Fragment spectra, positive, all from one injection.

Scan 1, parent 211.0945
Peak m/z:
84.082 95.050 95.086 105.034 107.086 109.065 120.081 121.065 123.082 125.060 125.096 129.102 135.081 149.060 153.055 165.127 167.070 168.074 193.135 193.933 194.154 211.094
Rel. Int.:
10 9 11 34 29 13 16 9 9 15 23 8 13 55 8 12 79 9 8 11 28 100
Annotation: Small ions: 153.055 C8H9O3+, 129.102 C6H13N2O+, 120.081 C8H10N+, 95.086 C7H11+. Commonly read as 120.081 (phenylalanine immonium), though other structures fit. Formula: undetermined. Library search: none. Retention time: 0.7 min.

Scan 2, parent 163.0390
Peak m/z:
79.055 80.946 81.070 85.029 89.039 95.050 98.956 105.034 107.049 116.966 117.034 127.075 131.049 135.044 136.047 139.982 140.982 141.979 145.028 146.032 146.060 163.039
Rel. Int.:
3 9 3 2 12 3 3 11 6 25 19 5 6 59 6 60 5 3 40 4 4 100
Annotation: Ion C9H7O3+, likely [M+H]+ of C9H6O3; structure open. Confidence 0.75. Retention time: 0.7 min.
Ranked candidates: Caffeic acid, O=C(O)C=Cc1ccc(O)c(O)c1 as [M+H-H2O]+, p=0.06; 3a,4-dihydroindene-1,2,3-trione, O=C1C(=O)C2=CC=CCC2C1=O as [M+H]+, p=0.05; 2-hydroxycyclohepta[b]furan-8-one, O=c1ccccc2cc(O)oc12 as [M+H]+, p=0.03; none of these, p=0.86
Peak assignments: 79.055 = C6H7+ loss of C3O3; 89.039 = C7H5+ loss of C2H2O3; 105.034 = C7H5O+ loss of C2H2O2; 107.049 = C7H7O+ loss of C2O2; 117.034 = C8H5O+ loss of CH2O2; 135.044 = C8H7O2+ loss of CO; 145.028 = C9H5O2+ loss of H2O; 163.039 = C9H7O3+ precursor

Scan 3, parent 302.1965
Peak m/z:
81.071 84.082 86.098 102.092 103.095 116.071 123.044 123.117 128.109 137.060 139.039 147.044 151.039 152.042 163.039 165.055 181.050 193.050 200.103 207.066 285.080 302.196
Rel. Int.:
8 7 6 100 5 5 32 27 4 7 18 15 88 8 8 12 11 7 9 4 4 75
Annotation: [M+H]+ of C15H27NO5; best candidate, uncertain: CC1(C)CC(OC(=O)CCC(=O)O)CC(C)(C)N1CCO. Confidence 0.69. Retention time: 0.7 min.
Ranked candidates for C15H27NO5 [M+H]+: CC1(C)CC(OC(=O)CCC(=O)O)CC(C)(C)N1CCO, p=0.69; none of these, p=0.31
Peak assignments: 81.071 = C6H9+; 102.092 = C5H12NO+; 116.071 = C5H10NO2+; 123.044 = C7H7O2+; 123.117 = C9H15+; 137.060 = C8H9O2+; 139.039 = C7H7O3+; 147.044 = C9H7O2+; 151.039 = C8H7O3+; 163.039 = C9H7O3+; 165.055 = C9H9O3+; 302.196 = C15H28NO5+ precursor

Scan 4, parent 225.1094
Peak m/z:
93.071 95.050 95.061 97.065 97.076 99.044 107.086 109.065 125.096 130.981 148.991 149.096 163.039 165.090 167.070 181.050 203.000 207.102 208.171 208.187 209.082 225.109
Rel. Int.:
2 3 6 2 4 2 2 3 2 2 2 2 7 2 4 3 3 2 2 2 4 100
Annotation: Tentative composition C10H18NaO4+. A better scan would help confirm this. Retention time: 0.8 min.

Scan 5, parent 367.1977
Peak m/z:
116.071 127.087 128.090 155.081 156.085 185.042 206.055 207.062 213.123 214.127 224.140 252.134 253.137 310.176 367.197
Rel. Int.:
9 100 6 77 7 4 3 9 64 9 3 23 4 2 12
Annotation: [M+H]+ of C17H26N4O5; a weak lead is NCC(=O)N1CCCC1C(=O)N1CCCC1C(=O)N1CCCC1C(=O)O or something close to it. Confidence 0.63. Retention time: 0.8 min.
Ranked candidates for C17H26N4O5 [M+H]+: NCC(=O)N1CCCC1C(=O)N1CCCC1C(=O)N1CCCC1C(=O)O, p=0.63; none of these, p=0.37
Peak assignments: 116.071 = C5H10NO2+; 127.087 = C6H11N2O+; 155.081 = C7H11N2O2+; 213.123 = C10H17N2O3+; 252.134 = C12H18N3O3+; 367.197 = C17H27N4O5+ precursor

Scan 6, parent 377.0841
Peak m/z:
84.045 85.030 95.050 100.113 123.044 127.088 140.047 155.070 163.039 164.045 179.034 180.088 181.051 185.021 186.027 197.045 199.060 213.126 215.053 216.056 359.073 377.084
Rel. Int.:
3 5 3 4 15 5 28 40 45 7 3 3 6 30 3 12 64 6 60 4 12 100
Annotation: Likely Chlorogenic Acid, O=C(C=Cc1ccc(O)c(O)c1)OC1CC(O)(C(=O)O)CC(O)C1O or a close isomer (C16H18O9, [M+Na]+). A better scan would help confirm this. Confidence 0.78. Retention time: 0.8 min.
Ranked candidates for C16H18O9 [M+Na]+: Chlorogenic Acid, O=C(C=Cc1ccc(O)c(O)c1)OC1CC(O)(C(=O)O)CC(O)C1O, p=0.25; Cryptochlorogenic acid, O=C(C=Cc1ccc(O)c(O)c1)OC1C(O)CC(O)(C(=O)O)CC1O, p=0.07; O=COC1(O)CC(O)C(OC(=O)C=Cc2ccc(O)c(O)c2)C(O)C1, p=0.05; 1-Caffeoylquinic acid, O=C(C=Cc1ccc(O)c(O)c1)OC1(C(=O)O)CC(O)C(O)C(O)C1, p=0.05; O=C(C=Cc1ccc(O)c(O)c1)OC1CC(O)C(C(=O)O)C(O)C1O, p=0.03; none of these, p=0.55
Peak assignments: 123.044 = C7H7O2+; 140.047 = C7H8O3+•; 155.070 = C8H11O3+; 163.039 = C9H7O3+; 179.034 = C9H7O4+; 185.021 = C9H6NaO3+; 197.045 = C9H9O5+; 199.060 = C9H11O5+; 215.053 = C7H12NaO6+; 359.073 = C16H16NaO8+ loss of H2O; 377.084 = C16H18NaO9+ precursor

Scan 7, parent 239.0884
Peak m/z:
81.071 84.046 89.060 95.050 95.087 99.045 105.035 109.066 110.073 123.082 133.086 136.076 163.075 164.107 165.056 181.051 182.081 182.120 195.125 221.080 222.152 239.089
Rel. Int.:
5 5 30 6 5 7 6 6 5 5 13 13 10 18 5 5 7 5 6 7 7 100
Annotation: Tentative composition C10H16NaO5+. A better scan would help confirm this. Retention time: 0.8 min.

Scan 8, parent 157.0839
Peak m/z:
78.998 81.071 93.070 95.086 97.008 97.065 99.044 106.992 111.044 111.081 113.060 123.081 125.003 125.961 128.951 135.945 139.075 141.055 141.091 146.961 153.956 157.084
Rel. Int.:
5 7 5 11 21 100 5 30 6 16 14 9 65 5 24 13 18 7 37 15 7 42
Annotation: Tentative composition C6H14NaO3+. The call may need more than this one scan. Some main peaks are unassigned, so the spectrum may be mixed. Retention time: 0.8 min.

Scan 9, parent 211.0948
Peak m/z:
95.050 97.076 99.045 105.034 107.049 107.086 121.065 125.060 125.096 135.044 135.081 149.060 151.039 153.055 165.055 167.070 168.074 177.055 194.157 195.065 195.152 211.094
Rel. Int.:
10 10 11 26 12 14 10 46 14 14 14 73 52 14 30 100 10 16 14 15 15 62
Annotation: Tentative composition C9H16NaO4+. The call may need more than this one scan. Retention time: 0.8 min.

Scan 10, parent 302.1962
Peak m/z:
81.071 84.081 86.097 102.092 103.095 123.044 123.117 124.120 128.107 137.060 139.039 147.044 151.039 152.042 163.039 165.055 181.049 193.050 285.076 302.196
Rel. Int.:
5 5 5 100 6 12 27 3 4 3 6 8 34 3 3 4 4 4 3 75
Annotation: [M+H]+ of C15H27NO5, probably CC1(C)CC(OC(=O)CCC(=O)O)CC(C)(C)N1CCO. Confidence 0.71. Retention time: 0.8 min.
Ranked candidates for C15H27NO5 [M+H]+: CC1(C)CC(OC(=O)CCC(=O)O)CC(C)(C)N1CCO, p=0.71; none of these, p=0.29
Peak assignments: 81.071 = C6H9+; 84.081 = C5H10N+ tetrahydropyridinium (piperidine type); 86.097 = C5H12N+; 102.092 = C5H12NO+; 123.044 = C7H7O2+; 123.117 = C9H15+; 139.039 = C7H7O3+; 147.044 = C9H7O2+; 151.039 = C8H7O3+; 165.055 = C9H9O3+; 302.196 = C15H28NO5+ precursor

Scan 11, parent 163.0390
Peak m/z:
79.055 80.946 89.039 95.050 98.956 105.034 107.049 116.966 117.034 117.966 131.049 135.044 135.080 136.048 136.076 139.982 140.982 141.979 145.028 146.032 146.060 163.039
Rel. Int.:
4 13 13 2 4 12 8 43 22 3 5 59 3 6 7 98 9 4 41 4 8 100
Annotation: Ion C9H7O3+, likely [M+H]+ of C9H6O3; structure open. Retention time: 0.8 min.

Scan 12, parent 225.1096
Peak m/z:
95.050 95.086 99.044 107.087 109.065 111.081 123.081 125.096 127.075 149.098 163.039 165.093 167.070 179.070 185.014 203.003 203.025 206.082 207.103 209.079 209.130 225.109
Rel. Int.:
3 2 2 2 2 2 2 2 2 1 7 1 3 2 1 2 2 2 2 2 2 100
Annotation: Tentative composition C10H18NaO4+. A better scan would help confirm this. Retention time: 0.9 min.

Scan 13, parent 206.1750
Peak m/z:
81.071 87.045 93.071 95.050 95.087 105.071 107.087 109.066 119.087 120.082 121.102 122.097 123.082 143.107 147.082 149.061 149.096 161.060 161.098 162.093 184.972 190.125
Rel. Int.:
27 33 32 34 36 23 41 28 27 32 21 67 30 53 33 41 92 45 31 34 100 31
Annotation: Tentative composition C10H24NO3+. A better scan would help confirm this. Some main peaks are unassigned, so the spectrum may be mixed. Retention time: 0.9 min.

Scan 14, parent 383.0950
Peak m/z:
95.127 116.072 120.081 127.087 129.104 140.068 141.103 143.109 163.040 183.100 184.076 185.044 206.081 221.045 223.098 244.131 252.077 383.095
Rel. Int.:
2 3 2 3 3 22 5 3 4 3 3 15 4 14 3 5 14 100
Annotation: Small ions: 141.103 C7H13N2O+, 127.087 C6H11N2O+, 120.081 C8H10N+. Formula: undetermined. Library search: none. Retention time: 0.9 min.

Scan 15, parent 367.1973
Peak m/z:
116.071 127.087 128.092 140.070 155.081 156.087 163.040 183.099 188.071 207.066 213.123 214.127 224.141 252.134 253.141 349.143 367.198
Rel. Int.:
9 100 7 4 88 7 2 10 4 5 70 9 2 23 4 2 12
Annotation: [M+H]+ of C17H26N4O5; a weak lead is NCC(=O)N1CCCC1C(=O)N1CCCC1C(=O)N1CCCC1C(=O)O or something close to it. Confidence 0.62. Retention time: 0.9 min.
Ranked candidates for C17H26N4O5 [M+H]+: NCC(=O)N1CCCC1C(=O)N1CCCC1C(=O)N1CCCC1C(=O)O, p=0.62; none of these, p=0.38
Peak assignments: 116.071 = C5H10NO2+; 127.087 = C6H11N2O+; 140.070 = C7H10NO2+; 155.081 = C7H11N2O2+; 183.099 = C8H13N3O2+•; 207.066 = C11H11O4+; 213.123 = C10H17N2O3+; 252.134 = C12H18N3O3+; 367.198 = C17H27N4O5+ precursor

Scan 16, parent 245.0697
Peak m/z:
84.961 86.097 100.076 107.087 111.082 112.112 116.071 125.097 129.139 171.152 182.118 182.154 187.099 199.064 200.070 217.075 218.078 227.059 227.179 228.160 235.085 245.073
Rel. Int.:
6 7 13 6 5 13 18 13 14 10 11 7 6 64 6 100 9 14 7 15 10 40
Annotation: Reads as metal adduct ion. A better scan would help confirm this. Confidence 0.83. Retention time: 0.9 min.

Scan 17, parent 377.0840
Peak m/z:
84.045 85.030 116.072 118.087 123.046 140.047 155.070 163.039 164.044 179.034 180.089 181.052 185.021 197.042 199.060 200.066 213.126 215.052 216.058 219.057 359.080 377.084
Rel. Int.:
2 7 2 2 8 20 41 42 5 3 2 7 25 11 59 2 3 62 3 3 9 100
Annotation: Likely Chlorogenic Acid, O=C(C=Cc1ccc(O)c(O)c1)OC1CC(O)(C(=O)O)CC(O)C1O or a close isomer (C16H18O9, [M+Na]+). A better scan would help confirm this. Confidence 0.78. Retention time: 0.9 min.
Ranked candidates for C16H18O9 [M+Na]+: Chlorogenic Acid, O=C(C=Cc1ccc(O)c(O)c1)OC1CC(O)(C(=O)O)CC(O)C1O, p=0.25; Cryptochlorogenic acid, O=C(C=Cc1ccc(O)c(O)c1)OC1C(O)CC(O)(C(=O)O)CC1O, p=0.07; O=COC1(O)CC(O)C(OC(=O)C=Cc2ccc(O)c(O)c2)C(O)C1, p=0.05; 1-Caffeoylquinic acid, O=C(C=Cc1ccc(O)c(O)c1)OC1(C(=O)O)CC(O)C(O)C(O)C1, p=0.05; O=C(C=Cc1ccc(O)c(O)c1)OC1CC(O)C(C(=O)O)C(O)C1O, p=0.03; none of these, p=0.55
Peak assignments: 140.047 = C7H8O3+•; 155.070 = C8H11O3+; 163.039 = C9H7O3+; 179.034 = C9H7O4+; 185.021 = C9H6NaO3+; 197.042 = C7H10NaO5+; 199.060 = C9H11O5+; 215.052 = C7H12NaO6+; 377.084 = C16H18NaO9+ precursor

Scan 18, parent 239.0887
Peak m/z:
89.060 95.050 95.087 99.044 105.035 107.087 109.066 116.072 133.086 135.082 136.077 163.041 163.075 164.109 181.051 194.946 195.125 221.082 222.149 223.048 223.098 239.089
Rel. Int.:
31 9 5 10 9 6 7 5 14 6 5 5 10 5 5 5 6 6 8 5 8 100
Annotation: Tentative composition C10H16NaO5+. A better scan would help confirm this. Retention time: 0.9 min.

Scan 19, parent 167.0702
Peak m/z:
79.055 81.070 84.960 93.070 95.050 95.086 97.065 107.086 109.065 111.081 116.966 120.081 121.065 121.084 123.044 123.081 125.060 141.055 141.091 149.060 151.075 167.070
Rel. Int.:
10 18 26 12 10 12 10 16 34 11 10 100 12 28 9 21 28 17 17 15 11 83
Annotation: Neutral losses: H2O to 149.060, C2H2O to 125.060, CH2O2 to 121.065, C3H2O3 to 81.070. Small ions: 141.055 C7H9O3+, 125.060 C7H9O2+, 123.044 C7H7O2+, 121.065 C8H9O+, 111.081 C7H11O+, 109.065 C7H9O+, 107.086 C8H11+, 97.065 C6H9O+, 95.086 C7H11+, 95.050 C6H7O+, 93.070 C7H9+, 81.070 C6H9+, 79.055 C6H7+. Formula: undetermined. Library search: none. Retention time: 0.9 min.

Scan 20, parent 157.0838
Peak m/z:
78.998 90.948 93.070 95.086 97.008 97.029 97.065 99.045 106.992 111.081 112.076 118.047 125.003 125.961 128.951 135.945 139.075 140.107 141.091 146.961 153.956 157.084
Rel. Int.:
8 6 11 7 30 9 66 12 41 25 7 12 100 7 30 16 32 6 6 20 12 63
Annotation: Tentative composition C6H14NaO3+. The call may need more than this one scan. Some main peaks are unassigned, so the spectrum may be mixed. Retention time: 0.9 min.

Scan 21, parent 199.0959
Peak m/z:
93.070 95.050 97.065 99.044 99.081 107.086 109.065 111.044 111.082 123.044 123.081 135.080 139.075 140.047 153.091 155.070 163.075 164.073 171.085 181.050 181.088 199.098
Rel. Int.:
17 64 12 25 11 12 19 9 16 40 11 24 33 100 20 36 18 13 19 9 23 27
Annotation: Ion C10H15O4+, likely [M+H]+ of C10H14O4; structure open. A better scan would help confirm this. Confidence 0.87. Retention time: 0.9 min.
Peak assignments: 93.070 = C7H9+; 95.050 = C6H7O+; 97.065 = C6H9O+; 99.044 = C5H7O2+; 99.081 = C6H11O+; 107.086 = C8H11+ loss of C2H4O4; 109.065 = C7H9O+ loss of C3H6O3; 111.044 = C6H7O2+ loss of C4H8O2; 123.044 = C7H7O2+ loss of C3H8O2; 139.075 = C8H11O2+ loss of C2H4O2; 140.047 = C7H8O3+•; 153.091 = C9H13O2+ loss of CH2O2; 155.070 = C8H11O3+ loss of C2H4O; 163.075 = C10H11O2+ loss of 2 H2O; 199.098 = C10H15O4+ precursor

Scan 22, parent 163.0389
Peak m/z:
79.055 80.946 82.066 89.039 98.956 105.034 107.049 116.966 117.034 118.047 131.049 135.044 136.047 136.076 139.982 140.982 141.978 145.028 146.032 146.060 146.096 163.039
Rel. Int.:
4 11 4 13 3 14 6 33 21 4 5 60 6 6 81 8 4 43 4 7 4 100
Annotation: Ion C9H7O3+, likely [M+H]+ of C9H6O3; structure open. Confidence 0.75. Retention time: 0.9 min.
Ranked candidates: Caffeic acid, O=C(O)C=Cc1ccc(O)c(O)c1 as [M+H-H2O]+, p=0.06; 3a,4-dihydroindene-1,2,3-trione, O=C1C(=O)C2=CC=CCC2C1=O as [M+H]+, p=0.05; 2-hydroxycyclohepta[b]furan-8-one, O=c1ccccc2cc(O)oc12 as [M+H]+, p=0.03; none of these, p=0.86
Peak assignments: 79.055 = C6H7+ loss of C3O3; 89.039 = C7H5+ loss of C2H2O3; 105.034 = C7H5O+ loss of C2H2O2; 107.049 = C7H7O+ loss of C2O2; 117.034 = C8H5O+ loss of CH2O2; 135.044 = C8H7O2+ loss of CO; 145.028 = C9H5O2+ loss of H2O; 163.039 = C9H7O3+ precursor

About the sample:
Source: Homo sapiens
Mass spectrometer: Q Exactive
Material: skin swab
Dataset: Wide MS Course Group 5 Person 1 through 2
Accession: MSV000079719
